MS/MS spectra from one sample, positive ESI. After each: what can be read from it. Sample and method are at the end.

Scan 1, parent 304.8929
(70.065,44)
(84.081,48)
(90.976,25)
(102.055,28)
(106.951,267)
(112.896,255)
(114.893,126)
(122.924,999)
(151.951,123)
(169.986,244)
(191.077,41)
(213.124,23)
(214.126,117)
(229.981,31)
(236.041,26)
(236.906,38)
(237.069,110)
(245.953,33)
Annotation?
Likely inorganic or metal-containing ion. Retention 15 s.

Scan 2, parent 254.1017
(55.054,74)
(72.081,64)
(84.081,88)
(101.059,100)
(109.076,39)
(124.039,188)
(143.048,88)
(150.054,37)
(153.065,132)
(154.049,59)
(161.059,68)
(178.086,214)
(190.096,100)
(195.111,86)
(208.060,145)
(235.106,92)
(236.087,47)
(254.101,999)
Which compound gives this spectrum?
Tentative composition C12H16NO5+. This scan alone may not settle the call. Retention 22 s.
Peak assignments: 55.054 C4H7+; 72.081 C4H10N+; 84.081 C5H10N+; 101.059 C5H9O2+; 124.039 C6H6NO2+; 150.054 C8H8NO2+; 154.049 C7H8NO3+; 161.059 C10H9O2+ (C2H7NO3 lost); 178.086 C10H12NO2+ (C2H4O3 lost); 208.060 C10H10NO4+ (C2H6O lost); 254.101 C12H16NO5+ precursor

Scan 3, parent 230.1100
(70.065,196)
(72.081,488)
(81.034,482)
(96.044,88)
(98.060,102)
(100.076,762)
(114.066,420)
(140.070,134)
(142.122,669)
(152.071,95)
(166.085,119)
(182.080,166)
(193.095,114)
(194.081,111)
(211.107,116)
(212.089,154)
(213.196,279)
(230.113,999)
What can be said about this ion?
Low-mass fragments fit 100.076 C5H10NO+, 72.081 C4H10N+, 70.065 C4H8N+. Possible markers: 70.065 (proline immonium). Formula: undetermined. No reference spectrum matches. Retention 23 s.

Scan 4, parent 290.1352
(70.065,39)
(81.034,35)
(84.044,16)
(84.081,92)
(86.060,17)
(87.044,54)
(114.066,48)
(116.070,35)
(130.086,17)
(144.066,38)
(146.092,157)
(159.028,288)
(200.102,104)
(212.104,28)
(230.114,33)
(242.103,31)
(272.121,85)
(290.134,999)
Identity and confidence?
Tentative composition C11H20N3O6+. This scan alone may not settle the call. Retention 20 s.
Peak assignments: 70.065 C4H8N+; 81.034 C5H5O+; 84.044 C4H6NO+; 84.081 C5H10N+; 86.060 C4H8NO+; 87.044 C4H7O2+; 114.066 C4H8N3O+; 116.070 C5H10NO2+; 130.086 C6H12NO2+; 144.066 C6H10NO3+; 146.092 C5H12N3O2+; 159.028 C4H5N3O4+•; 200.102 C8H14N3O3+ (C3H6O3 lost); 230.114 C9H16N3O4+ (C2H4O2 lost); 290.134 C11H20N3O6+ precursor

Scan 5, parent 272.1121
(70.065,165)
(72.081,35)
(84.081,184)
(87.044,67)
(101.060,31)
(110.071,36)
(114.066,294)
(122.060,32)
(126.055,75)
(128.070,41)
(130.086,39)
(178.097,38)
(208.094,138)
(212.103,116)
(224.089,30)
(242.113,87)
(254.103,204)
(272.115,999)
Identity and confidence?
Losses from the precursor: C6H10O4 to 126.055. Low-mass fragments fit 130.086 C6H12NO2+, 128.070 C6H10NO2+, 126.055 C6H8NO2+, 114.066 C4H8N3O+, 110.071 C5H8N3+, 101.060 C5H9O2+, 87.044 C4H7O2+, 84.081 C5H10N+, 72.081 C4H10N+, 70.065 C4H8N+. Possible markers: 84.081 (lysine or pipecolate immonium), 70.065 (proline immonium). Formula: undetermined. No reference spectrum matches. Retention 21 s.

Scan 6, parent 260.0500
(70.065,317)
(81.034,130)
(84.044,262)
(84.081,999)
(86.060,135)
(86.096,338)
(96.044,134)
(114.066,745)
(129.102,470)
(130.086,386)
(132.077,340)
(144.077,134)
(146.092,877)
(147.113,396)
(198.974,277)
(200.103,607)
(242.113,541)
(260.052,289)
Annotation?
Low-mass fragments fit 114.066 C4H8N3O+, 81.034 C5H5O+. Formula: undetermined. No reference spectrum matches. Retention 18 s.

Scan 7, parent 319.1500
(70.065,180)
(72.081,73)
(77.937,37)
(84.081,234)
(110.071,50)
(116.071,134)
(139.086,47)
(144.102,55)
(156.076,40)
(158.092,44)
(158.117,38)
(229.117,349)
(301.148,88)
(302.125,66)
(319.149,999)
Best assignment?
Losses from the precursor: C8H13NO5 to 116.071. Tentative formulas, best first: C13H23N2O7+ (62% of fragment height); C14H19N6O3+ (88% of fragment height). If C13H23N2O7+: fragment formulas: 229.117 C10H17N2O4+, 158.117 C8H16NO2+, 144.102 C7H14NO2+, 139.086 C7H11N2O+, 116.071 C5H10NO2+, 84.081 C5H10N+, 72.081 C4H10N+, 70.065 C4H8N+. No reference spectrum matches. Retention 20 s.

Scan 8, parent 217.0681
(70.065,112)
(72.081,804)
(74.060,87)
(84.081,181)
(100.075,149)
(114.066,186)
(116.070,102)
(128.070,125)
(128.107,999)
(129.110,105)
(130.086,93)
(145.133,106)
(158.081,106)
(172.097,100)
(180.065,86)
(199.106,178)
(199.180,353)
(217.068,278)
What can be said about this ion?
Low-mass fragments fit 114.066 C4H8N3O+, 74.060 C3H8NO+, 70.065 C4H8N+. Formula: undetermined. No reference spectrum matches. Retention 19 s.

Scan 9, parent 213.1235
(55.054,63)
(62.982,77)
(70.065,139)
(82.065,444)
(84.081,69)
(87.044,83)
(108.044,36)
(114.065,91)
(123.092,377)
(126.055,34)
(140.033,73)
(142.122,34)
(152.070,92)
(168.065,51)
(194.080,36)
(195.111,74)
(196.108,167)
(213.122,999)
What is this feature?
Tentative composition C10H17N2O3+. Retention 19 s.
Peak assignments: 55.054 C4H7+; 70.065 C4H8N+; 82.065 C5H8N+; 84.081 C5H10N+; 87.044 C4H7O2+; 108.044 C6H6NO+; 123.092 C7H11N2+ (C3H6O3 lost); 126.055 C6H8NO2+ (C4H9NO lost); 140.033 C6H6NO3+ (C4H11N lost); 142.122 C8H16NO+ (C2HNO2 lost); 152.070 C8H10NO2+ (C2H7NO lost); 168.065 C8H10NO3+ (C2H7N lost); 213.122 C10H17N2O3+ precursor
Structure candidates for C10H16N2O3 [M+H]+, most likely first: Pro-Pro, O=C(O)C1CCCN1C(=O)C1CCCN1 (0.11); none of these (0.89)

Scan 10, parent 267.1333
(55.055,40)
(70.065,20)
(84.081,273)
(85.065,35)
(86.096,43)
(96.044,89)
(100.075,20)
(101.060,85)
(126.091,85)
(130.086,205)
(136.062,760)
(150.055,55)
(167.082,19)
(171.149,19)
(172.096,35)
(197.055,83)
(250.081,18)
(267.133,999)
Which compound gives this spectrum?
Tentative composition C13H19N2O4+. This ion alone may not settle the call. Retention 22 s.
Peak assignments: 55.055 C4H7+; 84.081 C5H10N+; 85.065 C5H9O+; 86.096 C5H12N+; 96.044 C5H6NO+; 101.060 C5H9O2+; 126.091 C7H12NO+; 130.086 C6H12NO2+; 150.055 C8H8NO2+; 172.096 C8H14NO3+ (C5H5NO lost); 197.055 C8H9N2O4+ (C5H10 lost); 267.133 C13H19N2O4+ precursor

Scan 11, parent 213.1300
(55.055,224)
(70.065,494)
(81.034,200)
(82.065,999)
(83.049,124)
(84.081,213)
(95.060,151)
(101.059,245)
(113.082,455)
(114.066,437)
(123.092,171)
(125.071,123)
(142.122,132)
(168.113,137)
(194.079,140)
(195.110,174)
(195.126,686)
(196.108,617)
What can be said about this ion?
Low-mass fragments fit 83.049 C5H7O+, 81.034 C5H5O+, 55.055 C4H7+. Formula: undetermined. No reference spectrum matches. Retention 24 s.

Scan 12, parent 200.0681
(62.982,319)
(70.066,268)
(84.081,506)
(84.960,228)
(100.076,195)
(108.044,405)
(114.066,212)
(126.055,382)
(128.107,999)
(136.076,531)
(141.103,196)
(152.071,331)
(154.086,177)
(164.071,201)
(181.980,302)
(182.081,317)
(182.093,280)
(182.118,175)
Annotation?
Tentative composition C7H15KNO3+. This ion alone may not settle the call. Retention 17 s.

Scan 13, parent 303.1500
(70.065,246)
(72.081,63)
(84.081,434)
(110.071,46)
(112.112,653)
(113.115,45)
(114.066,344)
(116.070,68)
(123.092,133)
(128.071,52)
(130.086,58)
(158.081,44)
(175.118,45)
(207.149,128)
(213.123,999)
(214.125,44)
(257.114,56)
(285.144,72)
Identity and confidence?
Low-mass fragments fit 130.086 C6H12NO2+, 128.071 C6H10NO2+, 123.092 C7H11N2+, 116.070 C5H10NO2+, 114.066 C4H8N3O+, 112.112 C7H14N+, 84.081 C5H10N+, 72.081 C4H10N+, 70.065 C4H8N+. Possible markers: 84.081 (lysine or pipecolate immonium), 70.065 (proline immonium). Formula: undetermined. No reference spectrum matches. Retention 19 s.

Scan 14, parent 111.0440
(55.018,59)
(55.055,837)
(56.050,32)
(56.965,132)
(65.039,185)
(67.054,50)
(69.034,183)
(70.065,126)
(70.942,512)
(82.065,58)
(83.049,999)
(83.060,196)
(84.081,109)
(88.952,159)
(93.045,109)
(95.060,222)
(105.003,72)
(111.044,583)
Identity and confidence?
Losses from the precursor: CO to 83.049, C2H2O to 69.034, CH2O2 to 65.039. Low-mass fragments fit 83.049 C5H7O+, 69.034 C4H5O+, 67.054 C5H7+, 65.039 C5H5+, 55.055 C4H7+, 55.018 C3H3O+. Formula: undetermined. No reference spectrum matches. Retention 24 s.

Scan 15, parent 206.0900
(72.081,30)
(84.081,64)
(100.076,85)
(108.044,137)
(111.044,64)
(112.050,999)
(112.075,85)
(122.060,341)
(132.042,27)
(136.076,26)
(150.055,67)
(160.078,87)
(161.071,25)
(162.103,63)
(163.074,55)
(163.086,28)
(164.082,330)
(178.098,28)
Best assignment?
Low-mass fragments fit 122.060 C7H8NO+, 112.075 C6H10NO+, 112.050 C4H6N3O+, 111.044 C6H7O2+, 108.044 C6H6NO+, 100.076 C5H10NO+, 84.081 C5H10N+. Formula: undetermined. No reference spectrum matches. Retention 24 s.

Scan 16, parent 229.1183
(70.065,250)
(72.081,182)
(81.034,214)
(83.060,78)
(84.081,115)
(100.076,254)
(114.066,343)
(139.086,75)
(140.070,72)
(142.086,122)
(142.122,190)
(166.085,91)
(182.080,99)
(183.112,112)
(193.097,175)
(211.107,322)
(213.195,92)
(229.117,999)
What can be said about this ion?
Composition C10H17N2O4+; not identified further. Retention 23 s.
Peak assignments: 70.065 C4H8N+; 72.081 C4H10N+; 81.034 C5H5O+; 83.060 C4H7N2+; 84.081 C5H10N+; 100.076 C5H10NO+; 139.086 C7H11N2O+ (C3H6O3 lost); 140.070 C7H10NO2+ (C3H7NO2 lost); 142.086 C7H12NO2+ (C3H5NO2 lost); 142.122 C8H16NO+ (C2HNO3 lost); 166.085 C9H12NO2+ (CH5NO2 lost); 182.080 C9H12NO3+ (CH5NO lost); 183.112 C9H15N2O2+ (CH2O2 lost); 193.097 C10H13N2O2+ (2 H2O lost); 211.107 C10H15N2O3+ (H2O lost); 229.117 C10H17N2O4+ precursor

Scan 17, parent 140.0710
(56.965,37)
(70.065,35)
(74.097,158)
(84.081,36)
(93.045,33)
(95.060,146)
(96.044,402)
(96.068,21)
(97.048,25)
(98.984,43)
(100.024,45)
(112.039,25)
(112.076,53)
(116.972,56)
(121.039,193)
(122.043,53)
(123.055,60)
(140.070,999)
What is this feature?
Losses from the precursor: CO to 112.076. Low-mass fragments fit 112.076 C6H10NO+, 112.039 C5H6NO2+, 96.044 C5H6NO+, 95.060 C5H7N2+, 93.045 C5H5N2+, 84.081 C5H10N+, 74.097 C4H12N+, 70.065 C4H8N+. Formula: undetermined. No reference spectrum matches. Retention 22 s.

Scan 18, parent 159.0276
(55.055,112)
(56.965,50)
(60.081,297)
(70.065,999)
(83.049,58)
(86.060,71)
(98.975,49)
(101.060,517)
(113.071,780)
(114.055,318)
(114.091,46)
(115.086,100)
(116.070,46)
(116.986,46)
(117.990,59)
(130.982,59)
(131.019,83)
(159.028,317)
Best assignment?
Low-mass fragments fit 83.049 C5H7O+, 55.055 C4H7+. Formula: undetermined. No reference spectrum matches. Retention 19 s.

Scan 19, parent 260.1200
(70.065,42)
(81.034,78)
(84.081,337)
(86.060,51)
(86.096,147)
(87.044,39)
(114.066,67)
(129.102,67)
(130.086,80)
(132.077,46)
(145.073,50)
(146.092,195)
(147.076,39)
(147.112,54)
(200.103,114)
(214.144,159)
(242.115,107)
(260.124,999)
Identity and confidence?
Low-mass fragments fit 147.112 C6H15N2O2+, 147.076 C5H11N2O3+, 146.092 C5H12N3O2+, 130.086 C6H12NO2+, 129.102 C6H13N2O+, 87.044 C4H7O2+, 86.060 C4H8NO+, 70.065 C4H8N+. Formula: undetermined. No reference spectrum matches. Retention 21 s.

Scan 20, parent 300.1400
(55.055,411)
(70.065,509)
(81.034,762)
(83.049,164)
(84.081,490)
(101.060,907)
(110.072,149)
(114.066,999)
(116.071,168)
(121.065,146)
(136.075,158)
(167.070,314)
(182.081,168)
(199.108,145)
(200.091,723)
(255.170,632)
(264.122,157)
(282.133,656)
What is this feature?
Low-mass fragments fit 121.065 C8H9O+, 116.071 C5H10NO2+, 101.060 C5H9O2+, 84.081 C5H10N+, 83.049 C5H7O+, 81.034 C5H5O+, 70.065 C4H8N+, 55.055 C4H7+. Possible markers: 84.081 (lysine or pipecolate immonium), 70.065 (proline immonium). Formula: undetermined. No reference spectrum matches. Retention 23 s.

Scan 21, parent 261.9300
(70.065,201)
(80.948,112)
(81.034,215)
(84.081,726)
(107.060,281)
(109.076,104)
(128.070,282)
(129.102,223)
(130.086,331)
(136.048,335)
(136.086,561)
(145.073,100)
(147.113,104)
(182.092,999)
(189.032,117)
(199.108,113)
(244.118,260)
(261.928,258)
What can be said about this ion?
Formula: undetermined. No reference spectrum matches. Retention 15 s.

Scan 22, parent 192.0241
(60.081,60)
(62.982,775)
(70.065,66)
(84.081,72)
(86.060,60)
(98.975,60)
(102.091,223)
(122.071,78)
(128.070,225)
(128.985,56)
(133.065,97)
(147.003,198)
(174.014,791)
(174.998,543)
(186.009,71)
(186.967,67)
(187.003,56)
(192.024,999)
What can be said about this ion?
Losses from the precursor: NH3 to 174.998, H2O to 174.014, CH3NO to 147.003, C5H7NO3 to 62.982. Formula: undetermined. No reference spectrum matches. Retention 18 s.

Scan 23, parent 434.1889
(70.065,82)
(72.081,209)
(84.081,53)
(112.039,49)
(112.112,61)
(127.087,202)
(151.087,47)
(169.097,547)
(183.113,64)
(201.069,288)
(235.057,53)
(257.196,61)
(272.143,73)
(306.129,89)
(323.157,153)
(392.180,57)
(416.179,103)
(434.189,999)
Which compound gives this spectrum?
C17H32N5O4S2+; most likely C17H31N5O4S2 as [M+H]+. No structure assigned. Likely class: Carboxylic acids and derivatives. Retention 23 s.
Peak assignments: 70.065 C4H8N+; 72.081 C4H10N+; 84.081 C5H10N+; 112.039 C5H6NO2+; 112.112 C7H14N+; 127.087 C6H11N2O+; 151.087 C8H11N2O+; 169.097 C8H13N2O2+; 183.113 C9H15N2O2+; 257.196 C12H25N4O2+; 272.143 C12H22N3O2S+; 306.129 C12H24N3O2S2+; 323.157 C12H27N4O2S2+; 416.179 C17H30N5O3S2+ (H2O lost); 434.189 C17H32N5O4S2+ precursor

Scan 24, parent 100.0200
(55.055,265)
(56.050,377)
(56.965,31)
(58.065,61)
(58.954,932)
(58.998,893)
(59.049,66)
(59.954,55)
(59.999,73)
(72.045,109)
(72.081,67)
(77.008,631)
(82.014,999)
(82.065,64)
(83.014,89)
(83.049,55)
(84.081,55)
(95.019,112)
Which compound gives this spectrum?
Formula: undetermined. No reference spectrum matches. Retention 15 s.

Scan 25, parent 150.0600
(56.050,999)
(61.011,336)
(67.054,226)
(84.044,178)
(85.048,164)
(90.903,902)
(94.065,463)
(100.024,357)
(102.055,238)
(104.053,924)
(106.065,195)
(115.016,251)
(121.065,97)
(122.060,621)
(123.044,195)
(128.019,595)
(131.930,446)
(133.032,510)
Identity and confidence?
Low-mass fragments fit 102.055 C4H8NO2+, 56.050 C3H6N+. Formula: undetermined. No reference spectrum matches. Retention 21 s.

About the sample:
Organism or sample type: Rattus norvegicus
Mass spectrometer: Q Exactive
Study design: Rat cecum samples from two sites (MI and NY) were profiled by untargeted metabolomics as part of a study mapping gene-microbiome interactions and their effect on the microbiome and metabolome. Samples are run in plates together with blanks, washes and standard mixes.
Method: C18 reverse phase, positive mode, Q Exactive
Material: cecum
Extract: 50% MeOH
Setting: site MI
Dataset: CMI - SEED - Cecum Metabolomics
